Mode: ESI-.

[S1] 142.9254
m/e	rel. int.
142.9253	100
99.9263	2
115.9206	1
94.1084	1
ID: Ion formula probably C3BrN2-. A better scan would help confirm this. It comes off at 777 s. Energy setting: 40.

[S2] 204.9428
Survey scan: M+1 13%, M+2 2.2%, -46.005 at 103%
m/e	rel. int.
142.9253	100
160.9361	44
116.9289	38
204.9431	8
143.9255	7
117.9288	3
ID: Reads as inorganic or metal-containing ion. Confidence 0.80. It comes off at 777 s. Energy setting: 40.

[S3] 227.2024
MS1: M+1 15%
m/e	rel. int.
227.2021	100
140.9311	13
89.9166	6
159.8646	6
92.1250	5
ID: Ion formula probably C14H27O2-. It comes off at 778 s. Energy setting: 40.

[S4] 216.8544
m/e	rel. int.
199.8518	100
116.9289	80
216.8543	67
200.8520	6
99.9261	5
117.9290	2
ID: Reads as inorganic or metal-containing ion. Confidence 0.80. It comes off at 776 s. Energy setting: 40.

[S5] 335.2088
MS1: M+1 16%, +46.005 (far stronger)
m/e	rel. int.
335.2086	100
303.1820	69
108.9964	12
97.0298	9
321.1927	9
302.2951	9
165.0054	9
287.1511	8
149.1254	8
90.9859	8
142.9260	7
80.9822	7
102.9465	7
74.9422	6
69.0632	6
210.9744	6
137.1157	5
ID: Mass differences fit CH4O to 303.1820. Ranked ion formulas (unconfirmed): C16H31O7-, score 0.32. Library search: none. It comes off at 779 s. Energy setting: 40.

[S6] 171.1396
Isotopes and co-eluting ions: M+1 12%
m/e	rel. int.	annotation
171.1394	100	precursor
127.1128	6	C8H15O- (loss of C2H4O)
65.9011	4
ID: C10H19O2-; most likely C10H20O2 as [M-H]-. No structure assigned. A better scan would help confirm this. Confidence 0.72. It comes off at 776 s. Energy setting: 40.

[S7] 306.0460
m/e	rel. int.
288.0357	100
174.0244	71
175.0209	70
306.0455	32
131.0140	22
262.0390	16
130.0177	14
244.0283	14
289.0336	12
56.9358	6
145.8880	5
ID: Mass differences fit H2O to 288.0357. Ranked ion formulas (unconfirmed): C14H10ClFN3O2-, score 0.18. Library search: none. It comes off at 780 s. Energy setting: 40.

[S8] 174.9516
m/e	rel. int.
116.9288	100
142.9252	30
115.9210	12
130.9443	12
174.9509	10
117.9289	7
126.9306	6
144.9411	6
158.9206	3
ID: Reads as inorganic or metal-containing ion. Confidence 0.80. It comes off at 779 s. Energy setting: 40.

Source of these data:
Organism: Mus musculus
Instrument: Thermo Q Exactive HF hybrid Orbitrap
Study design: Metabolomics of the anterior cingulate cortex of two autism mouse models (Shank3b knockout and FMR1 knockout) compared with their wild-type controls. The design has four mice per genotype plus pooled QC runs.
Sample metadata: genotype: FMR1 knockout; material: anterior cingulate cortex; sample source: Anterior Cingulate Cortex; chromatography: Reversed phase; Thermo Hypersil GOLD aQ (100 x 2.1mm,1.9um); treatment: KO
Title: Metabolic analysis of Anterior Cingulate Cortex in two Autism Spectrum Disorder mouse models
